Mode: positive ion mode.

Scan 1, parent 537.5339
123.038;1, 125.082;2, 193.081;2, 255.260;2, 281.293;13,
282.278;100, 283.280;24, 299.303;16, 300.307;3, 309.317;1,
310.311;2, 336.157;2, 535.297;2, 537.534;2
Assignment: Ion C34H69N2O2+, likely [M+H]+ of C34H68N2O2; structure open. This scan alone may not settle the call. (p = 0.93). Retention time: 631 s.
Ranked candidates for C34H68N2O2 [M+H]+: N-[2-(hexadecanoylamino)ethyl]hexadecanamide, CCCCCCCCCCCCCCCC(=O)NCCNC(=O)CCCCCCCCCCCCCCC 45%; not listed 55%
Peak assignments: 537.534 precursor; 282.278 C18H36NO+

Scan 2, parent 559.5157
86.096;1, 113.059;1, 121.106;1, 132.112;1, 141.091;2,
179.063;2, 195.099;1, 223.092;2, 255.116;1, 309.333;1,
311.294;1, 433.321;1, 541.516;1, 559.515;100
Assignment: Tentative composition C34H68N2NaO2+. This ion alone may not settle the call. Retention time: 632 s.

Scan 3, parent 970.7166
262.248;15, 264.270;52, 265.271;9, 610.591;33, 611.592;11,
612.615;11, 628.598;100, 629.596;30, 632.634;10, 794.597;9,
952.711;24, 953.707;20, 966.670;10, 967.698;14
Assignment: Probably Hex2Cer 42:3;O2, C54H99NO13, as [M+H]+. Retention time: 633 s.

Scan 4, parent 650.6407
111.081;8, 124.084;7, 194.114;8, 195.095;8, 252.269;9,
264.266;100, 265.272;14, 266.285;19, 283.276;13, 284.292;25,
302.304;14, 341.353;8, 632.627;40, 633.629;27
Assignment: Tentative composition C42H84NO3+. Retention time: 634 s.

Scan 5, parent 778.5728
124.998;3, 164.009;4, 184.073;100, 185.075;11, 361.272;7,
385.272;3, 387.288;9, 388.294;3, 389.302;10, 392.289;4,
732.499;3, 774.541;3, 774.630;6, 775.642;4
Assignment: Tentative composition C45H81NO7P+. (p = 0.76). Retention time: 637 s.
Peak assignments: 387.288 C25H39O3+; 361.272 C23H37O3+

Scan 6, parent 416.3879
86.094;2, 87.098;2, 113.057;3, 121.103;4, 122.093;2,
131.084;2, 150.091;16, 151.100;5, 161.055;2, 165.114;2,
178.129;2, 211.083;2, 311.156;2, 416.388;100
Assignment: Tentative composition C28H50NO+. Retention time: 637 s.

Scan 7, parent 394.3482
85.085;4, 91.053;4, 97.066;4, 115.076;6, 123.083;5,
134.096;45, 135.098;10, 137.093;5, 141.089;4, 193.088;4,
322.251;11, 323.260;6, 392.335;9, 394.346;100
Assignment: Small ions: 134.096 C9H12N+. Retention time: 638 s.

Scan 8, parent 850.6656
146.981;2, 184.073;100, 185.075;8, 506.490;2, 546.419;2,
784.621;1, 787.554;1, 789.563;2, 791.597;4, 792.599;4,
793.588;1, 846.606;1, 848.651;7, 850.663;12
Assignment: Ion C50H93NO7P+, likely [M+H]+ of C50H92NO7P; structure open. (p = 0.77). Retention time: 639 s.

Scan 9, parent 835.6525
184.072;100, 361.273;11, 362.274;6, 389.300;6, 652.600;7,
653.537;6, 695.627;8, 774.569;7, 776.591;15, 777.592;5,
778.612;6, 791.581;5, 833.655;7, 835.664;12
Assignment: A weak lead: PS O-39:1, C45H88NO9P, [M+NH4]+. This scan alone may not settle the call. (p = 0.61). Retention time: 639 s.
Peak assignments: 695.627 C42H83N2O5+ (loss of C3H9O4P); 652.600 C44H78NO2+ (loss of CH14NO7P); 389.300 C20H41N2O5+; 361.273 C23H37O3+

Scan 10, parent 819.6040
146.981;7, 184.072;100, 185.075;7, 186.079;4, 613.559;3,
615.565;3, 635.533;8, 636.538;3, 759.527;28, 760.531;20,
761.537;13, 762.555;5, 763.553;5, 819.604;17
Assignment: A weak lead: PC O-40:7, C48H84NO7P, [M+H]+. The selected precursor is its M+1 isotope peak. (p = 0.59). Retention time: 647 s.

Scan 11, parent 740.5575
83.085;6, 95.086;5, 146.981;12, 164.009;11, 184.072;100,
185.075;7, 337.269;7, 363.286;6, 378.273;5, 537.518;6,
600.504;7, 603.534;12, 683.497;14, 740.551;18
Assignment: Probably PC O-34:4, C42H78NO7P, as [M+H]+. (p = 0.75). Retention time: 647 s.
Peak assignments: 740.551 precursor; 683.497 C39H72O7P+ (loss of C3H7N); 603.534 C39H71O4+ (loss of C3H8NO3P); 95.086 C7H11+; 83.085 C6H11+

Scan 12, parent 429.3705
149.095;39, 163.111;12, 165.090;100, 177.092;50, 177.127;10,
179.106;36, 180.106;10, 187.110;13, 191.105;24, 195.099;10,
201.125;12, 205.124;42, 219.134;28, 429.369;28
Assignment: Tentative composition C29H49O2+. (p = 0.59). Retention time: 650 s.
Peak assignments: 429.369 precursor; 187.110 C13H15O+; 179.106 C11H15O2+; 177.127 C12H17O+; 165.090 C10H13O2+; 163.111 C11H15O+; 149.095 C10H13O+

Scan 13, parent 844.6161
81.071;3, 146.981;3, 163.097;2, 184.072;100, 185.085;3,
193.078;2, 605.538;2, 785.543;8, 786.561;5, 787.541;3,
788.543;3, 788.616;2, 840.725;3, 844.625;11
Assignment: A weak lead: PC O-42:8, C50H86NO7P, [M+H]+. This scan alone may not settle the call. (p = 0.61). Retention time: 654 s.

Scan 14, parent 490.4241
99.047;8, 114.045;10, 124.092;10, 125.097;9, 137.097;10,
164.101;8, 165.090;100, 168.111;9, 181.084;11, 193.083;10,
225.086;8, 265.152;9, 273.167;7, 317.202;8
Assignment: Tentatively alpha-TOCHOPHERYL ACETATE, CC(=O)Oc1c(C)c(C)c2c(c1C)CCC(C)(CCCC(C)CCCC(C)CCCC(C)C)O2 or a related isomer (C31H52O3, [M+NH4]+). Likely class: Prenol lipids. (p = 0.58). Retention time: 659 s.
Ranked candidates for C31H52O3 [M+NH4]+: alpha-TOCHOPHERYL ACETATE, CC(=O)Oc1c(C)c(C)c2c(c1C)CCC(C)(CCCC(C)CCCC(C)CCCC(C)C)O2 58%; not listed 42%
Peak assignments: 165.090 C10H13O2+

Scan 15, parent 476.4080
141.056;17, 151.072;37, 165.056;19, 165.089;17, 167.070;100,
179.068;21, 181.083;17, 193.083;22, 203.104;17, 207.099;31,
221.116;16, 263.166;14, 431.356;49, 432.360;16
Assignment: Tentative composition C30H54NO3+. Retention time: 662 s.

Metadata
Organism: Homo sapiens
Acquired on: maXis
Study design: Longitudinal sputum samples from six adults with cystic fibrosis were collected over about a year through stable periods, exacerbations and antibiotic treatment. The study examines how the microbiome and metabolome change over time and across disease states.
Run details: clinical group: cystic fibrosis; method: Bruker maXis Impact II, C18 reversed-phase LC-MS/MS; material: sputum; extract: ethyl acetate and methanol
Title: Longitudinal CF Sputum Samples
